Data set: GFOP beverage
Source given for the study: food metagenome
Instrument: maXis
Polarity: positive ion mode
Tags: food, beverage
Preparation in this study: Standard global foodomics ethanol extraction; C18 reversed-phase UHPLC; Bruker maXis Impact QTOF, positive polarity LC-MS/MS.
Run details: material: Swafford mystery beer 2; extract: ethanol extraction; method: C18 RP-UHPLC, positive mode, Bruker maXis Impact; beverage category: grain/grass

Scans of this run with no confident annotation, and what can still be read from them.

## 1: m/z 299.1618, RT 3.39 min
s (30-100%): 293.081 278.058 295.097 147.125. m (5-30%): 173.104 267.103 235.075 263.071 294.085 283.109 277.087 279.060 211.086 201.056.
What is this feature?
Small ions: 147.125 C5H15N4O+.

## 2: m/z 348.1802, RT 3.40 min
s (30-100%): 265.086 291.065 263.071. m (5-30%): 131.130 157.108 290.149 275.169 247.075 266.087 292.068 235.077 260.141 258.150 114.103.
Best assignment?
Small ions: 131.130 C5H15N4+.

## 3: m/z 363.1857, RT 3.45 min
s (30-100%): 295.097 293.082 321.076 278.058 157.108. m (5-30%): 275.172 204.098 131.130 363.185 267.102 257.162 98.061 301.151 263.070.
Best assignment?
Small ions: 157.108 C6H13N4O+, 131.130 C5H15N4+, 98.061 C5H8NO+.

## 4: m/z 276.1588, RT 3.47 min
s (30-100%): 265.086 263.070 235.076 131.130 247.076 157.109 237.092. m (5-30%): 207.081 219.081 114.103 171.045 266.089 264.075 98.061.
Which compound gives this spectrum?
Small ions: 157.109 C6H13N4O+, 131.130 C5H15N4+, 114.103 C5H12N3+, 98.061 C5H8NO+.

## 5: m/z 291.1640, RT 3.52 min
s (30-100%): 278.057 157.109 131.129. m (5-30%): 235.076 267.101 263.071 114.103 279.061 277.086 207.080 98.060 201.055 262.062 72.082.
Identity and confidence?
Small ions: 131.129 C5H15N4+, 114.103 C5H12N3+.

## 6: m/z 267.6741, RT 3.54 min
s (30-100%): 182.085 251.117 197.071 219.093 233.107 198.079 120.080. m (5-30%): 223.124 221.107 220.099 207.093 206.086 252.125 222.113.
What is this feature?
Unassigned.

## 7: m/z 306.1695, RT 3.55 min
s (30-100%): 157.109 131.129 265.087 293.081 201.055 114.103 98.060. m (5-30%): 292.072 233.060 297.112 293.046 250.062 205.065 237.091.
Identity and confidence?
Small ions: 157.109 C6H13N4O+, 131.129 C5H15N4+, 98.060 C5H8NO+.

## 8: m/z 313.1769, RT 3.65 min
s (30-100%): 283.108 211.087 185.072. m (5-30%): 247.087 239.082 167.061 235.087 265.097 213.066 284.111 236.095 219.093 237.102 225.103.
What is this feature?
Likely calcium adduct ion: CaC9H29N4O5+.

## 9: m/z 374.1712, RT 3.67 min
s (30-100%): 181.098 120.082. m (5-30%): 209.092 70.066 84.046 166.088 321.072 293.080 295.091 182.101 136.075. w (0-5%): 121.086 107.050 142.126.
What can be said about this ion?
Likely formula C19H23N3O5 ([M+H]+, ion C19H24N3O5+).
Peaks: 107.050 C7H7O+ | 120.082 C8H10N+ | 166.088 C9H12NO2+ | 181.098 C9H13N2O2+ | 209.092 C10H13N2O3+
Chance of each structure for C19H23N3O5 [M+H]+: 12% O=C1CCC(C(=O)N2CCCC2C(=O)NC(Cc2ccccc2)C(=O)O)N1 (in silico) | 5% O=C1CCC(C(=O)NC(Cc2ccccc2)C(=O)N2CCCC2C(=O)O)N1 | 83% other

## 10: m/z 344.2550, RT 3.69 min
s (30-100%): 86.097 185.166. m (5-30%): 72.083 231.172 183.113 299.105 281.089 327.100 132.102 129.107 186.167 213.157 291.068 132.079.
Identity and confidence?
The ion is C17H34N3O4+. A better scan would help confirm this.
Peaks: 86.097 C5H12N+ | 132.102 C6H14NO2+ | 183.113 C9H15N2O2+ | 185.166 C10H21N2O+
Chance of each structure for C17H33N3O4 [M+H]+: 4% Leu-Val-Ile, CCC(C)C(NC(=O)C(NC(=O)C(N)CC(C)C)C(C)C)C(=O)O | 3% Leu-Val-Leu, CC(C)CC(N)C(=O)NC(C(=O)NC(CC(C)C)C(=O)O)C(C)C | 3% Ile-Val-Leu, CCC(C)C(N)C(=O)NC(C(=O)NC(CC(C)C)C(=O)O)C(C)C | 90% other

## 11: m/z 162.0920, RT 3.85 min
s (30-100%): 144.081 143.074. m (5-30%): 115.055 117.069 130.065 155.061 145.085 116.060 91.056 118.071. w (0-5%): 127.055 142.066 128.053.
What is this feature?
[M+H]+ of C10H11NO, probably Indole-3-ethanol, OCCc1c[nH]c2ccccc12. Likely class: Indoles and derivatives.
Peaks: 115.055 C9H7+ loss of CH5NO | 127.055 C10H7+ loss of H2O + NH3 | 130.065 C9H8N+ indolylmethyl (quinolinium) | 143.074 C10H9N+• | 144.081 C10H10N+ loss of H2O
Chance of each structure for C10H11NO [M+H]+: 77% Indole-3-ethanol, OCCc1c[nH]c2ccccc12 | 23% other

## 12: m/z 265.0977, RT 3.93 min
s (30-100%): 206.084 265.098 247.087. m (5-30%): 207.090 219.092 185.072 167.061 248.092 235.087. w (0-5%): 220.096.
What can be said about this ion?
[M+H]+ of C16H12N2O2, probably Perlolyrine, OCc1ccc(-c2nccc3c2[nH]c2ccccc23)o1.
Peaks: 167.061 C11H7N2+ from *c1nccc2c1[nH]c1ccccc12 | 185.072 C11H9N2O+ loss of C5H4O | 206.084 C14H10N2+• | 219.092 C15H11N2+ loss of CH2O2 | 235.087 C15H11N2O+ loss of CH2O | 247.087 C16H11N2O+ loss of H2O | 265.098 precursor
Chance of each structure for C16H12N2O2 [M+H]+: 74% Perlolyrine, OCc1ccc(-c2nccc3c2[nH]c2ccccc23)o1 | 26% other

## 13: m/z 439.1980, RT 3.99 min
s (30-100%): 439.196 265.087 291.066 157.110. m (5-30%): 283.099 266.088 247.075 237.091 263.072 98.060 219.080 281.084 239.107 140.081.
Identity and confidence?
Tentative formulas, best first: C23H27N4O5+, score 0.62. The first would be C23H26N4O5 as [M+H]+. Under C23H27N4O5+: fragments: 291.066 C18H11O4+, 283.099 C17H15O4+, 265.087 C17H13O3+, 263.072 C17H11O3+, 239.107 C16H15O2+, 237.091 C16H13O2+, 219.080 C16H11O+, 157.110 C6H13N4O+, 98.060 C5H8NO+.

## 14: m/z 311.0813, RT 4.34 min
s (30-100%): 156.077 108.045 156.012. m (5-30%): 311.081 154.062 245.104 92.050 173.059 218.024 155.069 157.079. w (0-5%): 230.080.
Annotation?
[M+H]+ of C12H14N4O4S, probably Sulfadimethoxine, COc1cc(NS(=O)(=O)c2ccc(N)cc2)nc(OC)n1. Likely class: Benzene and substituted derivatives.
Peaks: 92.050 C6H6N+ from *c1ccc(N)cc1 | 108.045 C6H6NO+ | 154.062 C6H8N3O2+ from *Nc1cc(OC)nc(OC)n1 | 156.012 C6H6NO2S+ from *S(=O)(=O)c1ccc(N)cc1 | 156.077 C6H10N3O2+ from *Nc1cc(OC)nc(OC)n1 | 218.024 C6H8N3O4S+ from *S(=O)(=O)Nc1cc(OC)nc(OC)n1 | 245.104 C12H13N4O2+ loss of H2O2S | 311.081 precursor
Chance of each structure for C12H14N4O4S [M+H]+: 79% Sulfadimethoxine, COc1cc(NS(=O)(=O)c2ccc(N)cc2)nc(OC)n1 | 9% sulphamoprine, COc1cc(OC)nc(NS(=O)(=O)c2ccc(N)cc2)n1 | 5% Sulfadoxine, COc1ncnc(NS(=O)(=O)c2ccc(N)cc2)c1OC | 7% other

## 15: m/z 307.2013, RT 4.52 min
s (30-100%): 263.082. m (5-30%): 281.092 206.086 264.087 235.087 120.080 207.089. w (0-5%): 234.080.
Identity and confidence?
Ion formula probably C17H27N2O3+. A better scan would help confirm this. Much of the strong signal is not assigned to this ion.
